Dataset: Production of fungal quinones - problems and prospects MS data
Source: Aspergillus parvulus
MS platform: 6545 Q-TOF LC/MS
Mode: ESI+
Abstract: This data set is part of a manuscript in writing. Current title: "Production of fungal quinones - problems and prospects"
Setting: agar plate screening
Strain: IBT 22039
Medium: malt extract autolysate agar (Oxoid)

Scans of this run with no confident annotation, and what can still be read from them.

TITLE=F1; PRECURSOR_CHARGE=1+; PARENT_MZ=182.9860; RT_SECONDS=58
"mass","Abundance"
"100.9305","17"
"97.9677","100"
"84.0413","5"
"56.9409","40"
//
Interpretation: Probably not a sample metabolite as such: iron adduct ion, FeC5H7N2O2+. (p = 0.81)

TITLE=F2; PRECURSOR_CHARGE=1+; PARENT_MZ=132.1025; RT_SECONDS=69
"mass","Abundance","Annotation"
"132.1004","12","precursor"
"86.0958","54","C5H12N+ loss of CH2O2"
"69.0690","29","C5H9+ loss of CH5NO2"
"59.0722","20",""
"58.0643","42","C3H8N+ loss of C3H6O2"
"57.0549","10",""
"56.0488","6","C3H6N+ loss of C3H8O2"
"44.0485","100","C2H6N+ loss of C4H8O2"
"43.0537","63","C3H7+ loss of C3H7NO2"
"41.0373","29","C3H5+ loss of C3H9NO2"
//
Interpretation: [M+H]+ of C6H13NO2; a weak lead is Leucine, CC(C)CC(N)C(=O)O or something close to it. Class: Carboxylic acids and derivatives. (p = 0.61).
Candidates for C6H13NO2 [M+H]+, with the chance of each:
Leucine, CC(C)CC(N)C(=O)O 0.61
other 0.39

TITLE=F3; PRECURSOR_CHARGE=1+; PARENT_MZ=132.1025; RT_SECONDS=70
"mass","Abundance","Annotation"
"62.9809","13",""
"59.0718","11",""
"58.0643","89","C3H8N+ loss of C3H6O2"
"57.0183","16",""
"56.0488","54","C3H6N+ loss of C3H8O2"
"53.0373","9","C4H5+ loss of C2H9NO2"
"44.0483","100","C2H6N+ loss of C4H8O2"
"43.0536","57","C3H7+ loss of C3H7NO2"
"42.0326","38","C2H4N+ loss of C4H10O2"
"41.0372","84",""
//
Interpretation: C6H14NO2+; most likely C6H13NO2 as [M+H]+. No structure assigned. (p = 0.82).
Candidates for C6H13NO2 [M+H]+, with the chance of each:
Leucine, CC(C)CC(N)C(=O)O 0.14
Norleucine, CCCCC(N)C(=O)O 0.06
other 0.80

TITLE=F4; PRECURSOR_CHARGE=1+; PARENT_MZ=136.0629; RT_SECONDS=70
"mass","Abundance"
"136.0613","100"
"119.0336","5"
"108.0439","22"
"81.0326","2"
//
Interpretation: The ion is C5H6N5+. A better scan would help confirm this.

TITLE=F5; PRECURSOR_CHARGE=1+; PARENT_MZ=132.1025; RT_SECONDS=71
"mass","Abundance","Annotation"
"117.0549","12",""
"68.9640","10",""
"62.9815","34",""
"58.0644","33","C3H8N+ loss of C3H6O2"
"56.9639","6",""
"56.0491","18","C3H6N+ loss of C3H8O2"
"45.0325","9","C2H5O+ loss of C4H9NO"
"44.0487","100","C2H6N+ loss of C4H8O2"
"43.0536","42","C3H7+ loss of C3H7NO2"
"41.0374","65","C3H5+ loss of C3H9NO2"
//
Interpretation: C6H14NO2+; most likely C6H13NO2 as [M+H]+. No structure assigned. (p = 0.83).
Candidates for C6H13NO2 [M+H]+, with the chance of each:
Leucine, CC(C)CC(N)C(=O)O 0.14
Norleucine, CCCCC(N)C(=O)O 0.06
other 0.80

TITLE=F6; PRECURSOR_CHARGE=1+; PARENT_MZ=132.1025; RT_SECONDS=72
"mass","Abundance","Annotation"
"86.0959","55","C5H12N+ loss of CH2O2"
"84.0441","6","C4H6NO+ loss of C2H8O"
"77.0378","10",""
"69.0685","23","C5H9+ loss of CH5NO2"
"62.9811","7",""
"58.0644","18","C3H8N+ loss of C3H6O2"
"44.0485","100","C2H6N+ loss of C4H8O2"
"43.0534","45","C3H7+ loss of C3H7NO2"
"42.0331","6","C2H4N+ loss of C4H10O2"
"41.0376","13","C3H5+ loss of C3H9NO2"
//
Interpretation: [M+H]+ of C6H13NO2; a weak lead is Leucine, CC(C)CC(N)C(=O)O or something close to it. (p = 0.63).
Candidates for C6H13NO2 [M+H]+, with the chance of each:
Leucine, CC(C)CC(N)C(=O)O 0.63
Isoleucine, CCC(C)C(N)C(=O)O 0.13
other 0.24

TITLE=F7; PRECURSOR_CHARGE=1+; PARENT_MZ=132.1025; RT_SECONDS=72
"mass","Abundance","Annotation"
"62.9814","21",""
"60.0805","9","C3H10N+ loss of C3H4O2"
"59.0721","11",""
"58.0643","21","C3H8N+ loss of C3H6O2"
"55.0162","7",""
"45.9776","8",""
"44.0485","100","C2H6N+ loss of C4H8O2"
"43.0526","58",""
"42.0329","26","C2H4N+ loss of C4H10O2"
"41.0374","29","C3H5+ loss of C3H9NO2"
//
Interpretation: [M+H]+ of C6H13NO2; a weak lead is Leucine, CC(C)CC(N)C(=O)O or something close to it. Class: Carboxylic acids and derivatives. (p = 0.57).
Candidates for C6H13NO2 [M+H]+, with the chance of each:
Leucine, CC(C)CC(N)C(=O)O 0.57
Norleucine, CCCCC(N)C(=O)O 0.03
other 0.40

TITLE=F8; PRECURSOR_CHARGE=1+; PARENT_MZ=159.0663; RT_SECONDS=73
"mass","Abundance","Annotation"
"82.9784","5",""
"70.0649","10",""
"67.0525","28",""
"65.0380","50","C5H5+ loss of C2H6O4"
"57.0699","12","C4H9+ loss of C3H2O4"
"55.9333","9",""
"55.0163","21",""
"53.0371","7",""
"41.0373","100","C3H5+ loss of C4H6O4"
"40.0020","7",""
//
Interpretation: C7H11O4+; most likely C7H10O4 as [M+H]+. No structure assigned. A better scan would help confirm this. (p = 0.92)

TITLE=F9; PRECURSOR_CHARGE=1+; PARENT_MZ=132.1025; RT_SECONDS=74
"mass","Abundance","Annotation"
"102.9292","9",""
"62.9810","20",""
"58.0644","27","C3H8N+ loss of C3H6O2"
"46.9861","9",""
"45.0509","8",""
"45.0315","9",""
"44.0735","7",""
"44.0484","36","C2H6N+ loss of C4H8O2"
"43.0530","83","C3H7+ loss of C3H7NO2"
"41.0372","100",""
//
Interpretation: The ion is C6H14NO2+. Class: Carboxylic acids and derivatives. A better scan would help confirm this. (p = 0.98)

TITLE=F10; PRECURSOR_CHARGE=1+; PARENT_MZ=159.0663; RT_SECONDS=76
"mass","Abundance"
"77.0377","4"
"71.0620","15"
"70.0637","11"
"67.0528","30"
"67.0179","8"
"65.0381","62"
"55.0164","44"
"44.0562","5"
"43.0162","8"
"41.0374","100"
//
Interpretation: Small ions: 70.0637 C4H8N+, 67.0179 C4H3O+, 65.0381 C5H5+, 41.0374 C3H5+.

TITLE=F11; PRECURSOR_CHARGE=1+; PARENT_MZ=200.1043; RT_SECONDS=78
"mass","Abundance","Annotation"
"182.0942","29",""
"182.0449","31",""
"158.0897","44",""
"154.0971","20","C7H12N3O+ loss of CH2O2"
"114.0645","55","C4H8N3O+ loss of C4H6O2"
"108.0439","21","C6H6NO+ loss of C2H8N2O2"
"87.0436","100","C4H7O2+ loss of C4H7N3O"
"86.0719","21",""
"70.0634","66",""
"44.0483","100","C2H6N+ loss of C6H8N2O3"
//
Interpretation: C8H14N3O3+; most likely C8H13N3O3 as [M+H]+. No structure assigned. (p = 0.82)

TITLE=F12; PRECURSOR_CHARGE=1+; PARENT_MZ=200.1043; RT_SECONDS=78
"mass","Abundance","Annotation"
"112.0845","21",""
"108.0668","17","C6H8N2+•"
"95.0595","34","C5H7N2+ loss of C3H7NO3"
"82.9792","21",""
"70.0644","100","C4H8N+ loss of C4H6N2O3"
"55.0284","25","C2H3N2+ loss of C6H11NO3"
"45.0324","74","C2H5O+ loss of C6H9N3O2"
"44.0483","41","C2H6N+ loss of C6H8N2O3"
"43.0168","56","C2H3O+ loss of C6H11N3O2"
"41.0372","47","C3H5+ loss of C5H9N3O3"
//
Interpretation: Best ion formula, uncertain: C8H14N3O3+. (p = 0.77)

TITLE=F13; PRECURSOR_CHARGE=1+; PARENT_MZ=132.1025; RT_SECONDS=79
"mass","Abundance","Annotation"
"86.0042","6",""
"62.9811","6",""
"58.9942","8",""
"57.0562","19",""
"56.9639","15",""
"56.0489","24","C3H6N+ loss of C3H8O2"
"44.9963","17","CHO2+ loss of C5H13N"
"44.0485","90","C2H6N+ loss of C4H8O2"
"43.0537","51","C3H7+ loss of C3H7NO2"
"41.0373","100","C3H5+ loss of C3H9NO2"
//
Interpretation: C6H14NO2+; most likely C6H13NO2 as [M+H]+. No structure assigned. (p = 0.84).
Candidates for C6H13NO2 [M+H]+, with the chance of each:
Leucine, CC(C)CC(N)C(=O)O 0.14
Norleucine, CCCCC(N)C(=O)O 0.06
other 0.80

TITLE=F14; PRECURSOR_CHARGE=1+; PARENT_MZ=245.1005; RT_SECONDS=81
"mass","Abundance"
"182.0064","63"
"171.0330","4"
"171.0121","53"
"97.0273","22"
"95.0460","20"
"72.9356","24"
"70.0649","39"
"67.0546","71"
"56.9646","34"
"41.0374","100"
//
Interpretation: Small ions: 70.0649 C4H8N+, 67.0546 C5H7+, 41.0374 C3H5+. Commonly read as 70.0649 (proline immonium), though other structures fit.

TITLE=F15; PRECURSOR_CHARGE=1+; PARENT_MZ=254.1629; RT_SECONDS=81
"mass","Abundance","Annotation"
"254.1607","100","precursor"
"237.1323","3","C11H17N4O2+ loss of NH3"
"234.0770","3",""
"218.0791","2",""
"195.1125","40","C10H15N2O2+ loss of CH5N3"
"194.1289","11",""
"167.1183","2",""
"166.1351","3",""
"99.0677","3",""
"70.0652","4","C4H8N+ loss of C7H12N4O2"
//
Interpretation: [M+H]+ of C11H19N5O2; a weak lead is Verpacamide A, NC(N)=NCCCC1NC(=O)C2CCCN2C1=O or something close to it. A better scan would help confirm this. (p = 0.63).
Candidates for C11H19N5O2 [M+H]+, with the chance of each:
Verpacamide A, NC(N)=NCCCC1NC(=O)C2CCCN2C1=O 0.63
other 0.37

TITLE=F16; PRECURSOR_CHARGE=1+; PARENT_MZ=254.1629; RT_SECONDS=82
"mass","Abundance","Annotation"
"195.1126","15","C10H15N2O2+ loss of CH5N3"
"193.0973","16",""
"167.1154","51","C7H13N5+•"
"125.0700","55","C6H9N2O+ loss of C5H11N3O"
"122.0951","15","C8H12N+ loss of C3H8N4O2"
"98.0588","84","C5H8NO+ loss of C6H12N4O"
"82.0518","9",""
"80.0486","10","C5H6N+ loss of C6H14N4O2"
"70.0647","100","C4H8N+ loss of C7H12N4O2"
"41.0372","17",""
//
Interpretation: [M+H]+ of C11H19N5O2; a weak lead is Verpacamide A, NC(N)=NCCCC1NC(=O)C2CCCN2C1=O or something close to it. (p = 0.66).
Candidates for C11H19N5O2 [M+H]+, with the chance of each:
Verpacamide A, NC(N)=NCCCC1NC(=O)C2CCCN2C1=O 0.66
other 0.34

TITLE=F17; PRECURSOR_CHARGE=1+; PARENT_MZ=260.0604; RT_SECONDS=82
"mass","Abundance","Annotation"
"196.0421","51","C9H10NO2S+ loss of CH2O2 + H2O"
"168.0471","31","C8H10NOS+ loss of C2H4O4"
"150.0364","67","C8H8NS+ loss of C2H6O5"
"140.0515","55","C7H10NS+ loss of C3H4O5"
"136.0216","52","C7H6NS+ loss of C3H8O5"
"126.0356","37","C6H8NS+ loss of C4H6O5"
"118.0641","53","C8H8N+ loss of C2H6O5S"
"110.0588","38","C6H8NO+ loss of C4H6O4S"
"82.0649","32","C5H8N+ loss of C5H6O5S"
"58.9947","100","C2H3S+"
//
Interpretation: C10H14NO5S+; most likely C10H13NO5S as [M+H]+. No structure assigned. (p = 0.76)

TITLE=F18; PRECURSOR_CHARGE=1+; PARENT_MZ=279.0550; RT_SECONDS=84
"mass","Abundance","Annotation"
"279.0528","92","precursor"
"233.0475","50","C9H13O5S+ loss of CH2O2"
"215.0362","15","C9H11O4S+ loss of CH2O2 + H2O"
"197.0271","12",""
"189.0203","10","C7H9O4S+ loss of C3H6O3"
"171.0103","28","C7H7O3S+ loss of C3H8O4"
"157.0488","100","C7H9O4+ loss of C3H6O3S"
"139.0377","98","C7H7O3+ loss of C3H8O4S"
"111.0430","32","C6H7O2+ loss of C4H8O5S"
"84.9580","5",""
//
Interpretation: C10H15O7S+; most likely C10H14O7S as [M+H]+. No structure assigned. (p = 0.90).
Candidates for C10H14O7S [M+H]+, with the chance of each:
O=C(O)C(O)CSCC1=CC(O)C(O)C(O)C1=O (in silico) 0.09
O=C(O)C(O)CSCC1C(=O)C(O)CC1C(=O)O (in silico) 0.04
other 0.87

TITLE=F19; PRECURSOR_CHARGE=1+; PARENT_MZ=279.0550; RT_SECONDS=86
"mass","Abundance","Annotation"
"143.0151","71","C6H7O2S+ loss of C4H8O5"
"111.0429","100","C6H7O2+ loss of C4H8O5S"
"97.0100","33","C5H5S+ loss of C5H10O7"
"93.0325","38","C6H5O+ loss of C4H10O6S"
"83.0479","37","C5H7O+ loss of C5H8O6S"
"83.0121","51","C4H3O2+ loss of C6H12O5S"
"65.0383","34","C5H5+"
"58.9948","26","C2H3S+"
"55.0533","44","C4H7+"
"55.0166","32","C3H3O+"
//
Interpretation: C10H15O7S+; most likely C10H14O7S as [M+H]+. No structure assigned. (p = 0.88).
Candidates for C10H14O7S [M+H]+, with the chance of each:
O=C(O)C(O)CSCC1=CC(O)C(O)C(O)C1=O (in silico) 0.17
5-(acetyloxymethoxycarbonylsulfanyl)-4-oxohexanoic acid, CC(=O)OCOC(=O)SC(C)C(=O)CCC(=O)O 0.03
other 0.80

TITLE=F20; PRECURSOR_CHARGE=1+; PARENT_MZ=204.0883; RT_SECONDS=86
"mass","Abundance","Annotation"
"186.0755","6","C8H12NO4+ loss of H2O"
"151.0389","18","C8H7O3+ loss of 2 H2O + NH3"
"144.0658","33",""
"138.0540","100","C7H8NO2+ loss of CH6O3"
"127.0374","15","C6H7O3+ loss of C2H7NO2"
"126.0538","59","C6H8NO2+ loss of C2H6O3"
"113.9976","8",""
"98.0959","10","C6H12N+ loss of C2H2O5"
"98.0583","6",""
"85.0277","11","C4H5O2+ loss of C4H9NO3"
//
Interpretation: [M+H-H2O]+ of C8H15NO6; probably N-acetylglucosamine, CC(=O)NC1C(O)OC(CO)C(O)C1O or a near isomer. (p = 0.74).
Candidates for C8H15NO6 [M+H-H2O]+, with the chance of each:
N-acetylglucosamine, CC(=O)NC1C(O)OC(CO)C(O)C1O 0.43
N-Acetyl-D-Mannosamine, CC(=O)NC(C=O)C(O)C(O)C(O)CO 0.05
other 0.52

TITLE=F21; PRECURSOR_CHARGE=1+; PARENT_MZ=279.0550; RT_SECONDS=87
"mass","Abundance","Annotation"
"279.0525","88","precursor"
"233.0473","74","C9H13O5S+ loss of CH2O2"
"215.0365","16","C9H11O4S+ loss of CH2O2 + H2O"
"197.0265","15","C9H9O3S+ loss of CH6O4"
"189.0206","32","C7H9O4S+ loss of C3H6O3"
"171.0105","54","C7H7O3S+ loss of C3H8O4"
"157.0487","26","C7H9O4+ loss of C3H6O3S"
"139.0376","100","C7H7O3+ loss of C3H8O4S"
"111.0429","9","C6H7O2+ loss of C4H8O5S"
"104.9990","5","C3H5O2S+ loss of C7H10O5"
//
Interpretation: C10H15O7S+; most likely C10H14O7S as [M+H]+. No structure assigned. (p = 0.90).
Candidates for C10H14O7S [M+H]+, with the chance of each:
O=C(O)C(O)CSCC1=CC(O)C(O)C(O)C1=O (in silico) 0.09
O=C(O)C(O)CSCC1C(=O)C(O)CC1C(=O)O (in silico) 0.04
other 0.87

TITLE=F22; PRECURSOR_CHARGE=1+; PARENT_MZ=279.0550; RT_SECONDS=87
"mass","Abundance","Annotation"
"143.0146","35","C6H7O2S+ loss of C4H8O5"
"111.0432","100","C6H7O2+ loss of C4H8O5S"
"93.0323","34","C6H5O+ loss of C4H10O6S"
"83.0480","83","C5H7O+ loss of C5H8O6S"
"81.0317","17",""
"65.0382","63","C5H5+"
"58.9942","32","C2H3S+"
"55.0532","25","C4H7+"
"55.0164","33",""
"43.0169","16","C2H3O+"
//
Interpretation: C10H15O7S+; most likely C10H14O7S as [M+H]+. No structure assigned. (p = 0.87).
Candidates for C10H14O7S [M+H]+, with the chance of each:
O=C(O)C(O)CSCC1=CC(O)C(O)C(O)C1=O (in silico) 0.17
5-(acetyloxymethoxycarbonylsulfanyl)-4-oxohexanoic acid, CC(=O)OCOC(=O)SC(C)C(=O)CCC(=O)O 0.03
other 0.80

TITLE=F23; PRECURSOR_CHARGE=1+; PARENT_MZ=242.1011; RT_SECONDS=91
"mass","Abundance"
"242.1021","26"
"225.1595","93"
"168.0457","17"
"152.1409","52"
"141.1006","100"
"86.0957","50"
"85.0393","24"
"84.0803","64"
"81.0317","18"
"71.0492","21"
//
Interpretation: The ion is C9H17NNaO5+. A better scan would help confirm this.

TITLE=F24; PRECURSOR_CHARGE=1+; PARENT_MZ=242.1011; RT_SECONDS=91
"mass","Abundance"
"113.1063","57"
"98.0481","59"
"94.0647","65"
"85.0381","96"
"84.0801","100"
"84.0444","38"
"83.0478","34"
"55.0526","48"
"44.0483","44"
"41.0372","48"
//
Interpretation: The ion is C9H17NNaO5+. A better scan would help confirm this.

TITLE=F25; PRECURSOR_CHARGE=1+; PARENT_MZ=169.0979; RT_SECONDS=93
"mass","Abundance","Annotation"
"169.0967","9","precursor"
"98.0590","11","C5H8NO+ loss of C3H5NO"
"96.0802","7","C6H10N+ loss of C2H3NO2"
"72.0434","36","C3H6NO+ loss of C5H7NO"
"70.0646","100","C4H8N+ loss of C4H5NO2"
"44.0485","8","C2H6N+ loss of C6H7NO2"
//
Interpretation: [M+H]+ of C8H12N2O2; best candidate, uncertain: Cyclo(-Ala-Pro), CC1N=C(O)C2CCCN2C1=O. (p = 0.67).
Candidates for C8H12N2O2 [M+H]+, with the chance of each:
Cyclo(-Ala-Pro), CC1N=C(O)C2CCCN2C1=O 0.67
other 0.33

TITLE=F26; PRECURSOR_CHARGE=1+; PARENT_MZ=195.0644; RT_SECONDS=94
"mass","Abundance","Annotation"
"139.0396","26",""
"111.0424","100","C6H7O2+ loss of C2H5NaO2"
"84.9576","24",""
"83.0477","66","C5H7O+ loss of C3H5NaO3"
"83.0124","25","C4H3O2+ loss of C4H9NaO2"
"76.9951","28",""
"69.0325","57","C4H5O+ loss of C4H7NaO3"
"65.0377","23","C5H5+ loss of C3H7NaO4"
"62.9805","28",""
"56.9634","48",""
//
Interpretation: Best ion formula, uncertain: C8H12NaO4+. A better scan would help confirm this. (p = 0.74).
Candidates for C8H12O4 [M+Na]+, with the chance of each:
Ethyl 2,4-dioxohexanoate, CCOC(=O)C(=O)CC(=O)CC 0.22
other 0.78

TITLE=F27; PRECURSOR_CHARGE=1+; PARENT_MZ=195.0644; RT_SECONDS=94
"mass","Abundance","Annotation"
"121.0820","37",""
"95.0491","100","C6H7O+ loss of C2H5NaO3"
"82.9786","37",""
"69.0307","44","C2H6NaO+ loss of C6H6O3"
"67.0533","31","C5H7+ loss of C3H5NaO4"
"65.0378","98","C5H5+ loss of C3H7NaO4"
"56.9633","14",""
"55.0165","75","C3H3O+ loss of C5H9NaO3"
"45.0313","52",""
"43.0157","88",""
//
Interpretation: Best ion formula, uncertain: C8H12NaO4+. This ion alone may not settle the call. (p = 0.72)

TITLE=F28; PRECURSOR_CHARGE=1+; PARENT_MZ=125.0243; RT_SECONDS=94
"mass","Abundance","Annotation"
"125.0230","100","precursor"
"107.0473","17",""
"97.0277","64","C5H5O2+ loss of CO"
"79.0534","38",""
"79.0168","93","C5H3O+ loss of CH2O2"
"69.0678","11",""
"69.0329","59","C4H5O+ loss of C2O2"
"51.0216","20","C4H3+ loss of C2H2O3"
"43.0170","17","C2H3O+ loss of C4H2O2"
"41.0375","27","C3H5+ loss of C3O3"
//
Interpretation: C6H5O3+; most likely C6H4O3 as [M+H]+. No structure assigned. (p = 0.71).
Candidates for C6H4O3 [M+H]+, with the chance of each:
2,5-Furandicarboxaldehyde, O=Cc1ccc(C=O)o1 0.12
6-oxopyran-3-carbaldehyde, O=Cc1ccc(=O)oc1 0.04
2-(5-oxofuran-2-ylidene)acetaldehyde, O=CC=C1C=CC(=O)O1 0.04
7,8-dioxabicyclo[4.2.0]octa-1,3,5-trien-2-ol, Oc1cccc2ooc12 0.03
other 0.77

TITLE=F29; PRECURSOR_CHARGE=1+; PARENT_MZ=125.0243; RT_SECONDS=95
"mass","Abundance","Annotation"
"97.0649","18",""
"83.0128","42","C4H3O2+ loss of C2H2O"
"79.0529","15",""
"79.0169","100","C5H3O+ loss of CH2O2"
"77.0369","13",""
"69.0318","32",""
"53.0374","45","C4H5+ loss of C2O3"
"51.0217","85","C4H3+ loss of C2H2O3"
"43.0170","14","C2H3O+ loss of C4H2O2"
"41.0370","34",""
//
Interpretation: C6H5O3+; most likely C6H4O3 as [M+H]+. No structure assigned. A better scan would help confirm this. (p = 0.70).
Candidates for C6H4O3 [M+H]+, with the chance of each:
2,5-Furandicarboxaldehyde, O=Cc1ccc(C=O)o1 0.11
6-oxopyran-3-carbaldehyde, O=Cc1ccc(=O)oc1 0.03
2-(5-oxofuran-2-ylidene)acetaldehyde, O=CC=C1C=CC(=O)O1 0.03
7,8-dioxabicyclo[4.2.0]octa-1,3,5-trien-2-ol, Oc1cccc2ooc12 0.03
other 0.80

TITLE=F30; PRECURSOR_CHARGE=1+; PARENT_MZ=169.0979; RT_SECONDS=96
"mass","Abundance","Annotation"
"169.0960","12","precursor"
"96.0797","5","C6H10N+ loss of C2H3NO2"
"72.0433","23","C3H6NO+ loss of C5H7NO"
"70.0643","100","C4H8N+ loss of C4H5NO2"
"44.0484","9","C2H6N+ loss of C6H7NO2"
//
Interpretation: [M+H]+ of C8H12N2O2; best candidate, uncertain: Cyclo(-Ala-Pro), CC1N=C(O)C2CCCN2C1=O. (p = 0.67).
Candidates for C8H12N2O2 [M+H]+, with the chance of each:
Cyclo(-Ala-Pro), CC1N=C(O)C2CCCN2C1=O 0.67
other 0.33
